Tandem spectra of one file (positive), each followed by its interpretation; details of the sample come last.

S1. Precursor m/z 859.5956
158.963 121
175.034 137 C8H8NaO3+
226.952 180
249.061 669 C9H13O8+
250.064 100
294.938 45
311.009 130
362.926 46
384.112 53
385.036 205
430.917 76
441.298 999
442.302 328
469.093 52
Identity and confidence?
Best ion formula, uncertain: C52H84NaO8+. A better scan would help confirm this. Retention time: 94 s.
Ranked candidates for C26H42O4 [2M+Na]+: Diisononyl phthalate, CC(C)CCCCCCOC(=O)c1ccccc1C(=O)OCCCCCCC(C)C, p=29%; Dinonyl phthalate, CCCCCCCCCOC(=O)c1ccccc1C(=O)OCCCCCCCCC, p=5%; bis(2-ethylheptyl) benzene-1,2-dicarboxylate, CCCCCC(CC)COC(=O)c1ccccc1C(=O)OCC(CC)CCCCC, p=4%; bis(2,6-dimethylheptyl) benzene-1,2-dicarboxylate, CC(C)CCCC(C)COC(=O)c1ccccc1C(=O)OCC(C)CCCC(C)C, p=4%; Di(2,6-dimethyl-4-heptyl) phthalate, CC(C)CC(CC(C)C)OC(=O)c1ccccc1C(=O)OC(CC(C)C)CC(C)C, p=3%; something else, p=55%

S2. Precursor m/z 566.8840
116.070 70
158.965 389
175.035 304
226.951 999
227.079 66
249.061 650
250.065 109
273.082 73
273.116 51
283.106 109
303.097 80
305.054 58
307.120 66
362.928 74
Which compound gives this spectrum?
Likely inorganic or metal-containing ion. A better scan would help confirm this. Retention time: 95 s.

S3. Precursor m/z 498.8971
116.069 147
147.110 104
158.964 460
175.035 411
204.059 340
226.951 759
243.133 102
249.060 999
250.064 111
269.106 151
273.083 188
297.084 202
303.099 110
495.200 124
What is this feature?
Likely inorganic or metal-containing ion. A better scan would help confirm this. Retention time: 95 s.

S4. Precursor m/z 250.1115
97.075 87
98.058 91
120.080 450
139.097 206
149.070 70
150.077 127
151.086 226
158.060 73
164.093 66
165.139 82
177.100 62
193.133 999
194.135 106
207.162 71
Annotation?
No confident formula. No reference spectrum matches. Retention time: 98 s.

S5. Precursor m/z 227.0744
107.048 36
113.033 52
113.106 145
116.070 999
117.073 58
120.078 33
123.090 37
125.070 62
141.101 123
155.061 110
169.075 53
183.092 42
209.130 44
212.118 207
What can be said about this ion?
Low-mass fragments fit 116.070 C5H10NO2+, 113.033 C4H5N2O2+. No confident formula. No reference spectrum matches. Retention time: 99 s.

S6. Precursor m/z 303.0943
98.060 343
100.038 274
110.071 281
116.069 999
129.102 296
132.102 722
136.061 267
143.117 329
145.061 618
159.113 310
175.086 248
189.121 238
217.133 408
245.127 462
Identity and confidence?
Low-mass fragments fit 116.069 C5H10NO2+. No confident formula. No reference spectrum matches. Retention time: 100 s.

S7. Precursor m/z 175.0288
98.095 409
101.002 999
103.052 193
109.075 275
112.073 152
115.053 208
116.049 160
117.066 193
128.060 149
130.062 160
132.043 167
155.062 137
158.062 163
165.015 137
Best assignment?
No confident formula. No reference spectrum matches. Retention time: 101 s.

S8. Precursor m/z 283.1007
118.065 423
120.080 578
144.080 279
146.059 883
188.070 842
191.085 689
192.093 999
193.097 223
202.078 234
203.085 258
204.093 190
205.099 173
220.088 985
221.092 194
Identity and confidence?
Best ion formula, uncertain: C14H16N2NaO3+. This ion alone may not settle the call. Retention time: 101 s.

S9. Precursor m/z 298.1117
98.095 51 C6H12N+
110.070 90 C5H8N3+
115.055 60
116.070 54 C5H10NO2+
119.034 69
120.080 46 C8H10N+
129.102 41
136.061 999 C5H6N5+
137.063 63
158.118 37
164.093 185 C7H10N5+
220.089 64 C7H14N3O5+
252.132 78
296.158 401
What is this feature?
Best ion formula, uncertain: C11H16N5O5+. A better scan would help confirm this. Retention time: 104 s.

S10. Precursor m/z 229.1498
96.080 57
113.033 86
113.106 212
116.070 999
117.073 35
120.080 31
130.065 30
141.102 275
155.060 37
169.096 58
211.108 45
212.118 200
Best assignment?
No confident formula. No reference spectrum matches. Retention time: 105 s.

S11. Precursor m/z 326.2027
98.059 77 C5H8NO+
110.070 41 C5H8N3+
116.070 999 C5H10NO2+
117.073 43
127.086 79 C6H11N2O+
141.102 110 C7H13N2O+
166.061 95
169.098 87 C8H13N2O2+
183.150 93 C10H19N2O+
186.124 131 C8H16N3O2+
187.108 280 C8H15N2O3+
211.144 43 C11H19N2O2+
213.123 677 C10H17N2O3+
214.125 73
Best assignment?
Tentatively Ile-Pro-Pro, CCC(C)C(N)C(=O)N1CCCC1C(=O)N1CCCC1C(=O)O or a related isomer (C16H27N3O4, [M+H]+). Class: Polypeptides. Retention time: 106 s.
Ranked candidates for C16H27N3O4 [M+H]+: Ile-Pro-Pro, CCC(C)C(N)C(=O)N1CCCC1C(=O)N1CCCC1C(=O)O, p=38%; Leu-Pro-Pro, CC(C)CC(N)C(=O)N1CCCC1C(=O)N1CCCC1C(=O)O, p=30%; something else, p=32%

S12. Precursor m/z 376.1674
95.059 127 C5H7N2+
102.054 999 C4H8NO2+
116.070 82 C5H10NO2+
122.071 170 C6H8N3+
130.049 92 C5H8NO3+
132.101 345 C6H14NO2+
172.060 84 C7H10NO4+
182.045 172 C8H8NO4+
197.128 100 C10H17N2O2+
199.072 118
217.082 835 C8H13N2O5+
235.155 94
243.134 152 C11H19N2O4+
245.077 222
Best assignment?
C15H26N3O8+; most likely C15H25N3O8 as [M+H]+. No structure assigned. Class: Polypeptides. Retention time: 111 s.
Ranked candidates for C15H25N3O8 [M+H]+: Asp-Glu-Ile, CCC(C)C(NC(=O)C(CCC(=O)O)NC(=O)C(N)CC(=O)O)C(=O)O, p=7%; Asp-Glu-Leu, CC(C)CC(NC(=O)C(CCC(=O)O)NC(=O)C(N)CC(=O)O)C(=O)O, p=6%; something else, p=87%

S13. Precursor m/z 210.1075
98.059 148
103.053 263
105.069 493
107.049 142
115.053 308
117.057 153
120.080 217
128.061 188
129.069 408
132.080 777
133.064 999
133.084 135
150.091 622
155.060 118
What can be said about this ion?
No confident formula. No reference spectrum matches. Retention time: 112 s.

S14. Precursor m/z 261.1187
96.043 39
98.059 188 C5H8NO+
107.048 999 C7H7O+
108.052 86
113.070 109 C5H9N2O+
119.048 118 C8H7O+
136.075 633 C8H10NO+
137.078 50
147.044 36
153.065 35
154.073 198
155.081 176 C7H11N2O2+
188.107 41 C12H14NO+
233.128 35
Best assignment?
[M+H]+ of C14H16N2O3; probably cyclo(tyrosyl-prolyl), O=C1NC(Cc2ccc(O)cc2)C(=O)N2CCCC12 or a near isomer. Retention time: 113 s.
Ranked candidates for C14H16N2O3 [M+H]+: cyclo(tyrosyl-prolyl), O=C1NC(Cc2ccc(O)cc2)C(=O)N2CCCC12, p=87%; O=C1NC2CCCN(C2=O)C1Cc1ccc(O)cc1, p=4%; something else, p=9%

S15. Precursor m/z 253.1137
103.053 119 C8H7+
107.048 36
120.080 999 C8H10N+
121.084 76
144.081 45 C10H10N+
163.088 35
166.086 115 C9H12NO2+
193.133 103
What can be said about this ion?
Tentatively Ser-phe, NC(CO)C(=O)NC(Cc1ccccc1)C(=O)O or a related isomer (C12H16N2O4, [M+H]+). Retention time: 115 s.
Ranked candidates for C12H16N2O4 [M+H]+: Ser-phe, NC(CO)C(=O)NC(Cc1ccccc1)C(=O)O, p=66%; something else, p=34%

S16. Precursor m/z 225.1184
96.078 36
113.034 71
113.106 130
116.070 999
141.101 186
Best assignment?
Low-mass fragments fit 116.070 C5H10NO2+, 113.106 C6H13N2+. No confident formula. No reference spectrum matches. Retention time: 117 s.

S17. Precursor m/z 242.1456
103.053 131 C8H7+
107.049 300 C7H7O+
110.070 137 C5H8N3+
120.080 201 C8H10N+
121.064 147 C8H9O+
123.090 86 C7H11N2+
129.065 698 C5H9N2O2+
141.101 147 C7H13N2O+
154.074 88
169.133 160 C9H17N2O+
181.134 82 C10H17N2O+
197.129 999 C10H17N2O2+
199.086 137
225.122 111 C11H17N2O3+
What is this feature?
Best ion formula, uncertain: C11H20N3O3+. A better scan would help confirm this. Retention time: 119 s.

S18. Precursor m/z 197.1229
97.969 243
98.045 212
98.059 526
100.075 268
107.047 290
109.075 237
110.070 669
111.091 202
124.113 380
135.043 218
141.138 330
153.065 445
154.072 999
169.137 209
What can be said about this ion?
Low-mass fragments fit 124.113 C8H14N+. No confident formula. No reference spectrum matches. Retention time: 120 s.

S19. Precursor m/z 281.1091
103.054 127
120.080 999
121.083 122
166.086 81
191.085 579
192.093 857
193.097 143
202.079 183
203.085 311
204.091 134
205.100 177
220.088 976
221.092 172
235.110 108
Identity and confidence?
Best ion formula, uncertain: C13H17N2O5+. A better scan would help confirm this. Much of the strong signal is not assigned to this ion. Retention time: 120 s.

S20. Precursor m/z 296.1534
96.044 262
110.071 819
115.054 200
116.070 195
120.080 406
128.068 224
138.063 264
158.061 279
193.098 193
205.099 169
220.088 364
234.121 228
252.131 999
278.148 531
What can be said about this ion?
Low-mass fragments fit 116.070 C5H10NO2+. No confident formula. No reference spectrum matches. Retention time: 121 s.

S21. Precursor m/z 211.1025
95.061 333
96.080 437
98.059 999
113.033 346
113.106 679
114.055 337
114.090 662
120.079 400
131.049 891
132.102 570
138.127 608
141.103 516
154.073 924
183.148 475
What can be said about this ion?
Low-mass fragments fit 113.106 C6H13N2+, 95.061 C5H7N2+. No confident formula. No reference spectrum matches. Retention time: 129 s.

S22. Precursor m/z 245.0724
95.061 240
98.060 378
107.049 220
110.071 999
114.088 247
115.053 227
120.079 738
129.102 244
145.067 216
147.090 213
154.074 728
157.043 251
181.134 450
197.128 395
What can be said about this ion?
Low-mass fragments fit 95.061 C5H7N2+. No confident formula. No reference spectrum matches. Retention time: 132 s.

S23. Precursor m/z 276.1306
103.053 65 C8H7+
120.080 999 C8H10N+
121.083 81
126.054 32
186.091 56 C12H12NO+
191.086 59
192.094 82
220.088 127
231.112 101 C13H15N2O2+
Identity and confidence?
Tentatively Cyclo(S-Phe-S-Gln), NC(=O)CCC1NC(=O)C(Cc2ccccc2)NC1=O or a related isomer (C14H17N3O3, [M+H]+). A better scan would help confirm this. Retention time: 132 s.
Ranked candidates for C14H17N3O3 [M+H]+: Cyclo(S-Phe-S-Gln), NC(=O)CCC1NC(=O)C(Cc2ccccc2)NC1=O, p=51%; something else, p=49%

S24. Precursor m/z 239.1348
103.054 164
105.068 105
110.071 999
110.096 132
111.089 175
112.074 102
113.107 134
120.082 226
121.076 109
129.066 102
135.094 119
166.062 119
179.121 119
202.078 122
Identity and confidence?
Low-mass fragments fit 113.107 C6H13N2+. No confident formula. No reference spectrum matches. Retention time: 134 s.

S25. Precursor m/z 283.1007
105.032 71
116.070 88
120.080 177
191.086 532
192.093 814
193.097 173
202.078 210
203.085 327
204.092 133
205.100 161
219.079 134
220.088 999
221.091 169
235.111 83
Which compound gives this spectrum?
Composition C14H16N2NaO3+; not identified further. This ion alone may not settle the call. Much of the strong signal is not assigned to this ion. Retention time: 136 s.

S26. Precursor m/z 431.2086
98.059 191 C5H8NO+
116.070 999 C5H10NO2+
126.054 296 C6H8NO2+
130.049 88 C5H8NO3+
143.082 125 C6H11N2O2+
171.076 315 C7H11N2O3+
189.088 304
197.129 206 C10H17N2O2+
199.071 520 C8H11N2O4+
215.139 308 C10H19N2O3+
217.082 522 C8H13N2O5+
261.122 101
270.144 198
298.140 426
Best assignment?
C18H31N4O8+; most likely C18H30N4O8 as [M+H]+. No structure assigned. Retention time: 136 s.

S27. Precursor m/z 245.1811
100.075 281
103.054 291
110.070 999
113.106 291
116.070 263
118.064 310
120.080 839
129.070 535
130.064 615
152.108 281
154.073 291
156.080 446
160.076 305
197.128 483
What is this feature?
No confident formula. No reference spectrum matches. Retention time: 137 s.

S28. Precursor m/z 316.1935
98.059 199 C5H8NO+
102.054 95 C4H8NO2+
112.086 225 C5H10N3+
115.086 162 C5H11N2O+
116.070 167 C5H10NO2+
130.049 105 C5H8NO3+
130.064 119 C9H8N+
132.102 109 C6H14NO2+
144.065 136 C6H10NO3+
175.120 117 C11H15N2+
203.114 999 C7H15N4O3+
211.144 99 C11H19N2O2+
257.149 160 C12H21N2O4+
271.176 141 C12H23N4O3+
Annotation?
C13H26N5O4+; most likely C13H25N5O4 as [M+H]+. No structure assigned. Retention time: 141 s.

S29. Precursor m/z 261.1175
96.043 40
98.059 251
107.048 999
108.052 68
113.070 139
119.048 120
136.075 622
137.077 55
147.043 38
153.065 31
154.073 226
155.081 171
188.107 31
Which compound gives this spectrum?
Formula candidates: C9H17N4O5+ (93% of fragment height). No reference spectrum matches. Retention time: 145 s.

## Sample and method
Species: Photorhabdus or Xenorhabdus
MS platform: impact
Preparation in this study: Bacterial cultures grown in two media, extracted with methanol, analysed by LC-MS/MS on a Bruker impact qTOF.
This injection: extract: methanol; method: Bruker impact qTOF LC-MS/MS; material: bacterial culture extract
Study: PhotoXeno Thai screen
